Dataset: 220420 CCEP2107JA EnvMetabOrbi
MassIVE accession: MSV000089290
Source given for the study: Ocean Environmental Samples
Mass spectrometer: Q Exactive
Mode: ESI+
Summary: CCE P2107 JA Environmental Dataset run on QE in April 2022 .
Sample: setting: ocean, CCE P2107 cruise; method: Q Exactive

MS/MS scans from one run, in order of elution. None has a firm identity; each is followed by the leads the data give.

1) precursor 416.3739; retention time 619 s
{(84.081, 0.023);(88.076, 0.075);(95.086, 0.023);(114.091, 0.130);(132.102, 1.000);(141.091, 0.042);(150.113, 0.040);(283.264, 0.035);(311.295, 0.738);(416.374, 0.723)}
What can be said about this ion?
Assigned ions: 311.295 C20H39O2+, 150.113 C6H16NO3+, 141.091 C8H13O2+, 132.102 C6H14NO2+, 114.091 C6H12NO+, 88.076 C4H10NO+. [M+H]+ of C24H49NO4; a weak lead is CCCCCCCCCCCCCCCCCC(=O)OCCN(CCO)CCO or something close to it. Likely class: Fatty Acyls.
Possible structures for C24H49NO4 [M+H]+ (probability): CCCCCCCCCCCCCCCCCC(=O)OCCN(CCO)CCO (0.64); something else (0.36)

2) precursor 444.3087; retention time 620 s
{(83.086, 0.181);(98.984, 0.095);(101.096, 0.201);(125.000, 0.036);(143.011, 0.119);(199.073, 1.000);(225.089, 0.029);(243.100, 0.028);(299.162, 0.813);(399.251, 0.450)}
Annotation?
Losses from the precursor: C2H7N to 399.251. C20H47NO7P+; most likely C20H43O7P as [M+NH4]+. No structure assigned.
Possible structures for C20H43O7P [M+NH4]+ (probability): CCCCCCOCCOP(=O)(OCCOCCCC)OCCOCCCC (in silico) (0.10); something else (0.90)

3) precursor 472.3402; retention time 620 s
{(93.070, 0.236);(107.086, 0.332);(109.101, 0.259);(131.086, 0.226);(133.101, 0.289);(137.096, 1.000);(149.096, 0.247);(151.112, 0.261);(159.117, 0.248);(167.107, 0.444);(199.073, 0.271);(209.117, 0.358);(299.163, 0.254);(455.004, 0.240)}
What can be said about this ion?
Low-mass fragments fit 167.107 C10H15O2+, 159.117 C12H15+, 151.112 C10H15O+, 137.096 C9H13O+, 109.101 C8H13+, 107.086 C8H11+, 93.070 C7H9+. No confident formula. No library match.

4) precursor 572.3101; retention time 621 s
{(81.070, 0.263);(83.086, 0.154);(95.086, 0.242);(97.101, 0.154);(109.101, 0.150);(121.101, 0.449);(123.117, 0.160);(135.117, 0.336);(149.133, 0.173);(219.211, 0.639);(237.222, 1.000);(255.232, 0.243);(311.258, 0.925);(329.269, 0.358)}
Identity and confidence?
Assigned ions: 329.269 C19H37O4+, 311.258 C19H35O3+, 237.222 C16H29O+, 219.211 C16H27+. Likely the lipid SQMG 16:1 (C25H46O11S, [M+NH4]+).

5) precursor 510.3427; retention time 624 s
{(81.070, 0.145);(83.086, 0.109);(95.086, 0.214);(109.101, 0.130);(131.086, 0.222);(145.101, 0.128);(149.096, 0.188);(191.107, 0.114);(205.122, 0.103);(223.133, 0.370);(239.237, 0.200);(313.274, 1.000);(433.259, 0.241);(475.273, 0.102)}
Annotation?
C28H48NO7+; most likely C28H44O7 as [M+NH4]+. No structure assigned. A better scan would help confirm this.

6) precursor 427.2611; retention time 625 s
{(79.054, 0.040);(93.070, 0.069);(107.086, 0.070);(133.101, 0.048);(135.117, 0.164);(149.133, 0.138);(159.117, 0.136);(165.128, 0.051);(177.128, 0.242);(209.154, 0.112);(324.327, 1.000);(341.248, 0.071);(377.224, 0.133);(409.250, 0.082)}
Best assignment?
Low-mass fragments fit 165.128 C11H17O+, 159.117 C12H15+, 149.133 C11H17+, 135.117 C10H15+, 107.086 C8H11+, 93.070 C7H9+. No confident formula. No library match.

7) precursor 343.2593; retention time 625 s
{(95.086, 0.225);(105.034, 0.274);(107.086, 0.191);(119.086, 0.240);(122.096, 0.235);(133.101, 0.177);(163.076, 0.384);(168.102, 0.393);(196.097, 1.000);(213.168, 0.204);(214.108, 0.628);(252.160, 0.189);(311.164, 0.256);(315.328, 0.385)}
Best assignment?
Best ion formula, uncertain: C18H35N2O4+. This ion alone may not settle the call.

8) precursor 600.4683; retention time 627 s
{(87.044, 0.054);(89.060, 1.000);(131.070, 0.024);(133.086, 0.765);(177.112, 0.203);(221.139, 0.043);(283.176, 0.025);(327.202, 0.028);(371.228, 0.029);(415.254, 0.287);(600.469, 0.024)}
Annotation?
Fragment formulas: 415.254 C18H39O10+, 221.139 C10H21O5+, 177.112 C8H17O4+, 89.060 C4H9O2+, 87.044 C4H7O2+. Likely Polidocanol, CCCCCCCCCCCCOCCOCCOCCOCCOCCOCCOCCOCCOCCO or a close isomer (C30H62O10, [M+NH4]+).
Possible structures for C30H62O10 [M+NH4]+ (probability): Polidocanol, CCCCCCCCCCCCOCCOCCOCCOCCOCCOCCOCCOCCOCCO (0.86); something else (0.14)

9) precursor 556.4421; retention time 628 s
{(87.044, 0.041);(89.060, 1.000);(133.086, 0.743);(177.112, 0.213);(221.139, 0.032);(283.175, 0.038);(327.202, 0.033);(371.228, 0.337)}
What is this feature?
Likely Octaethylene glycol monododecyl ether, CCCCCCCCCCCCOCCOCCOCCOCCOCCOCCOCCOCCO or a close isomer (C28H58O9, [M+NH4]+). Likely class: Organooxygen compounds.
Possible structures for C28H58O9 [M+NH4]+ (probability): Octaethylene glycol monododecyl ether, CCCCCCCCCCCCOCCOCCOCCOCCOCCOCCOCCOCCO (0.75); something else (0.25)

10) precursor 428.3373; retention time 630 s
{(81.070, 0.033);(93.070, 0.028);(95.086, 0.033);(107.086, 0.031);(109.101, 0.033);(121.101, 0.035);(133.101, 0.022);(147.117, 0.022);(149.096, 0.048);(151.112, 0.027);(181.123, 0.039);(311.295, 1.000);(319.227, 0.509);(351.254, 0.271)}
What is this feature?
Best ion formula, uncertain: C24H46NO5+.

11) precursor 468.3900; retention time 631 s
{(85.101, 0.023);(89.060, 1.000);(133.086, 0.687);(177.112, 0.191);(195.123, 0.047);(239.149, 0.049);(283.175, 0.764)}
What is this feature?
Assigned ions: 283.175 C12H27O7+, 239.149 C10H23O6+. C24H54NO7+; most likely C24H50O7 as [M+NH4]+. No structure assigned. Likely class: Organooxygen compounds.
Possible structures for C24H50O7 [M+NH4]+ (probability): Hexaethylene glycol monododecyl ether, CCCCCCCCCCCCOCCOCCOCCOCCOCCOCCO (0.35); CCCCCCCCCCC(C)OCCOCCOCCOCCOCCOCCO (in silico) (0.05); something else (0.60)

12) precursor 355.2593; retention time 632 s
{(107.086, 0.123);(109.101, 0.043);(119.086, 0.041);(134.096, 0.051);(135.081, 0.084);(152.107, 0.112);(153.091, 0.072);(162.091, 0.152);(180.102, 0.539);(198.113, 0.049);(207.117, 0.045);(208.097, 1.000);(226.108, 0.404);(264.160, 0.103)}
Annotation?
C19H35N2O4+; most likely C19H31NO4 as [M+NH4]+. No structure assigned.

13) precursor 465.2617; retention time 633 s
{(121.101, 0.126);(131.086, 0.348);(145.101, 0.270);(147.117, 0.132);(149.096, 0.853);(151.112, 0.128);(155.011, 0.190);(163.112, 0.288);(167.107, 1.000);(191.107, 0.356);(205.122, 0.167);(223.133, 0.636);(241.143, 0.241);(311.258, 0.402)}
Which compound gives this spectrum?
Best ion formula, uncertain: C22H42O8P+. A better scan would help confirm this.

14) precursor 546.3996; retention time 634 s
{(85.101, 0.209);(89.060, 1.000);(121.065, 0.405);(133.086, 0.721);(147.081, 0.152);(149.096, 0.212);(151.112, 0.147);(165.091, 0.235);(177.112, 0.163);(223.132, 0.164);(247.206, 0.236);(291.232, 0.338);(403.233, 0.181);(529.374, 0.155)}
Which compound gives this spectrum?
Losses from the precursor: NH3 to 529.374. Fragment formulas: 291.232 C19H31O2+, 121.065 C8H9O+. [M+NH4]+ of C29H52O8; a weak lead is CCCCCCCCCc1ccc(OCCOCCOCCOCCOCCOCCOCCO)cc1 or something close to it.
Possible structures for C29H52O8 [M+NH4]+ (probability): CCCCCCCCCc1ccc(OCCOCCOCCOCCOCCOCCOCCO)cc1 (0.23); CCCCCCC(C)(C)c1ccc(OCCOCCOCCOCCOCCOCCOCCO)cc1 (0.11); CCCCCCCCCc1ccccc1OCCOCCOCCOCCOCCOCCOCCO (0.05); CCC(C)CCC(CC)c1ccc(OCCOCCOCCOCCOCCOCCOCCO)cc1 (0.04); something else (0.57)

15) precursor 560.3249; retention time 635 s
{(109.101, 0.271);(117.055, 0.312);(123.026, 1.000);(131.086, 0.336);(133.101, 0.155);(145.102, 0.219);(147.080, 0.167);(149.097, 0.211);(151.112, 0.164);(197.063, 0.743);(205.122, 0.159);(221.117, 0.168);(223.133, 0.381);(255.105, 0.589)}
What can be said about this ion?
C28H50NO8S+; most likely C28H46O8S as [M+NH4]+. No structure assigned.

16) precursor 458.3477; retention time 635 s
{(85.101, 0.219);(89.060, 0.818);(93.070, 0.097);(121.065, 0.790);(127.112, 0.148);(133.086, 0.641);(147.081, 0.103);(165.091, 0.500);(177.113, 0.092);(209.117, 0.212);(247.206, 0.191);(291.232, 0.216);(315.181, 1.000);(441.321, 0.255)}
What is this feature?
Losses from the precursor: NH3 to 441.321. Main product ions: 315.181 C16H27O6+, 121.065 C8H9O+. [M+NH4]+ of C25H44O6; a weak lead is CCCCCCCCCc1ccc(OCCOCCOCCOCCOCCO)cc1 or something close to it. Likely class: Benzene and substituted derivatives.
Possible structures for C25H44O6 [M+NH4]+ (probability): CCCCCCC(C)(C)c1ccc(OCCOCCOCCOCCOCCO)cc1 (0.28); CCCCCCCCCc1ccc(OCCOCCOCCOCCOCCO)cc1 (0.14); something else (0.58)

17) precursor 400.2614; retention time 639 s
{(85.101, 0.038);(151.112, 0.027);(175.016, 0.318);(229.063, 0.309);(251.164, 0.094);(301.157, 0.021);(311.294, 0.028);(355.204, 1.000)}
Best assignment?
Losses from the precursor: C2H7N to 355.204. Candidate ion formulas, none certain: C21H39NO4P+ 0.86. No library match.

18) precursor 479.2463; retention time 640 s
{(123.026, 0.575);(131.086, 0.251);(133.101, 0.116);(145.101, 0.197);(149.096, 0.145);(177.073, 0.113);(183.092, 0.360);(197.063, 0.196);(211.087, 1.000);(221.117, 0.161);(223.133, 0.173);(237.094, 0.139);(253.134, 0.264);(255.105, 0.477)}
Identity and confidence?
No confident formula. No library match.

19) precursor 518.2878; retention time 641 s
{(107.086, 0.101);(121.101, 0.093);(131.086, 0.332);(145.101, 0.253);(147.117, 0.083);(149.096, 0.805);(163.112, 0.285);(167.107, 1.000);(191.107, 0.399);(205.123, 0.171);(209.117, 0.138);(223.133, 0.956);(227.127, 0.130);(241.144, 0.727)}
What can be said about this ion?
Low-mass fragments fit 167.107 C10H15O2+, 163.112 C11H15O+, 147.117 C11H15+, 107.086 C8H11+. Candidate ion formulas, none certain: C25H45NO8P+ 0.42. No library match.

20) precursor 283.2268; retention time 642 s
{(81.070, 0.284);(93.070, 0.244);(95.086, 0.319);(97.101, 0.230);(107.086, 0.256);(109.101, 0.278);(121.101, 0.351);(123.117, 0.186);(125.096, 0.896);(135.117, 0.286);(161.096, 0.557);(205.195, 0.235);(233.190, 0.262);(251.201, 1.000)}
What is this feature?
Losses from the precursor: CH4O to 251.201. A weak lead: FA 16:2;O methyl ester, C17H30O3, [M+H]+.

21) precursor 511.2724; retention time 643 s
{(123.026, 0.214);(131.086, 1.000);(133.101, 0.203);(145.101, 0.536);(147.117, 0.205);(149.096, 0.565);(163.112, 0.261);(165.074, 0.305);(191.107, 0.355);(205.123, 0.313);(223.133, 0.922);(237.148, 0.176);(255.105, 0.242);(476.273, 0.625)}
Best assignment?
Low-mass fragments fit 163.112 C11H15O+, 147.117 C11H15+. No confident formula. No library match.

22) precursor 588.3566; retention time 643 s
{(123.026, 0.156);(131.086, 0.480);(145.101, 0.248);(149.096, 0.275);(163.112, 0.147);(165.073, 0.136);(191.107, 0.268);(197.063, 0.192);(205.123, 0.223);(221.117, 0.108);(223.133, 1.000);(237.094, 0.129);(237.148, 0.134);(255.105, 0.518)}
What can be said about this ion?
Low-mass fragments fit 163.112 C11H15O+. Candidate ion formulas, none certain: C30H54NO8S+ 0.14. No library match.

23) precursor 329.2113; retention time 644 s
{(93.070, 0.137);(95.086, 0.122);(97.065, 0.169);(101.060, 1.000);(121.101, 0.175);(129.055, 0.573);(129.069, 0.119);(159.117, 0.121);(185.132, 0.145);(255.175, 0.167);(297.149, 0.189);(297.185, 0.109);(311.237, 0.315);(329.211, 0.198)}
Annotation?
Losses from the precursor: CH4O to 297.185. Peaks explained: 129.055 C6H9O3+, 101.060 C5H9O2+, 97.065 C6H9O+. A weak lead: FA 20:7;O methyl ester, C21H28O3, [M+H]+.

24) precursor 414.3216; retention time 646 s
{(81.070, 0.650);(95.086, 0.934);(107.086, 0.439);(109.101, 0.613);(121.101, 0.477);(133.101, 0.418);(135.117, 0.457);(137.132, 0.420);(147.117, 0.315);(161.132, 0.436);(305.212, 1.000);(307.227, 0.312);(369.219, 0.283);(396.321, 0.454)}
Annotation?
Peaks explained: 135.117 C10H15+, 109.101 C8H13+, 95.086 C7H11+, 81.070 C6H9+. C23H44NO5+; most likely C23H40O5 as [M+NH4]+. No structure assigned.

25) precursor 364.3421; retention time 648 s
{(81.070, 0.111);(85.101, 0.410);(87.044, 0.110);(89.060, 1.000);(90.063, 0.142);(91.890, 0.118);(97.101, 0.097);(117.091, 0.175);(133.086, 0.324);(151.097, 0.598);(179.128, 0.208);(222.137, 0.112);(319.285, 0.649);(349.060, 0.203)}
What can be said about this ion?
Losses from the precursor: C2H7N to 319.285. Fragments: 319.285 C18H39O4+, 151.097 C6H15O4+. C20H46NO4+; most likely C20H42O4 as [M+NH4]+. No structure assigned. Likely class: Organooxygen compounds.
Possible structures for C20H42O4 [M+NH4]+ (probability): 2-[2-(2-tetradecoxyethoxy)ethoxy]ethanol, CCCCCCCCCCCCCCOCCOCCOCCO (0.45); something else (0.55)

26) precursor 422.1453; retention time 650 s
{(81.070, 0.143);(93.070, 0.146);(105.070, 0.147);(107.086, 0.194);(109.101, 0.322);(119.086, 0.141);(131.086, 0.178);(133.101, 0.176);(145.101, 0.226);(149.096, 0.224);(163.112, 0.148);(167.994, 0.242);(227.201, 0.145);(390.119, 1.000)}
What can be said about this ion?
Losses from the precursor: CH4O to 390.119. Best ion formula, uncertain: C21H28NO4S2+.

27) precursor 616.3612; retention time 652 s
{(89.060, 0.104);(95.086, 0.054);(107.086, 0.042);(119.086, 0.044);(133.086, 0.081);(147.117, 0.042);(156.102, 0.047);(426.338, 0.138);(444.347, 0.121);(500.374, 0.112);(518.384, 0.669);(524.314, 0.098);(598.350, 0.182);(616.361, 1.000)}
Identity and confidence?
Losses from the precursor: H2O to 598.350, H3PO4 to 518.384. Low-mass fragments fit 156.102 C8H14NO2+, 147.117 C11H15+, 119.086 C9H11+, 107.086 C8H11+, 95.086 C7H11+, 89.060 C4H9O2+. Often a marker: 89.060 (polyethylene glycol unit); isomers are possible. Candidate ion formulas, none certain: C31H55NO9P+ 0.87. Top candidate: [M+H]+ of C31H54NO9P. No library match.

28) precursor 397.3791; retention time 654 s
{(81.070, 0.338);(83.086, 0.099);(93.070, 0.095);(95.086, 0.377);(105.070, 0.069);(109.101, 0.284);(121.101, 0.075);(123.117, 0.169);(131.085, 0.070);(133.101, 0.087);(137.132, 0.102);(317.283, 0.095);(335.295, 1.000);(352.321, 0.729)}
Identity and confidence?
Losses from the precursor: C2H7N to 352.321. Low-mass fragments fit 137.132 C10H17+, 123.117 C9H15+, 109.101 C8H13+, 105.070 C8H9+, 95.086 C7H11+, 93.070 C7H9+, 83.086 C6H11+, 81.070 C6H9+. Candidate ion formulas, none certain: C24H49N2O2+ 0.44. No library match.

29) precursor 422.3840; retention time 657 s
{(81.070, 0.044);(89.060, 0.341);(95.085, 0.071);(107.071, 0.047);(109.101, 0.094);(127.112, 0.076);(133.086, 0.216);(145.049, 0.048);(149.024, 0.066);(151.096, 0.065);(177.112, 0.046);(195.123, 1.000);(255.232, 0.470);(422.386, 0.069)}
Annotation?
Main product ions: 195.123 C8H19O5+, 127.112 C8H15O+, 109.101 C8H13+. [M+NH4]+ of C23H48O5; a weak lead is 2-[2-[2-(2-pentadecoxyethoxy)ethoxy]ethoxy]ethanol, CCCCCCCCCCCCCCCOCCOCCOCCOCCO or something close to it.
Possible structures for C23H48O5 [M+NH4]+ (probability): 2-[2-[2-(2-pentadecoxyethoxy)ethoxy]ethoxy]ethanol, CCCCCCCCCCCCCCCOCCOCCOCCOCCO (0.52); CC(C)CCCC(C)CCCC(C)CCOCCOCCOCCOCCO (0.05); something else (0.43)
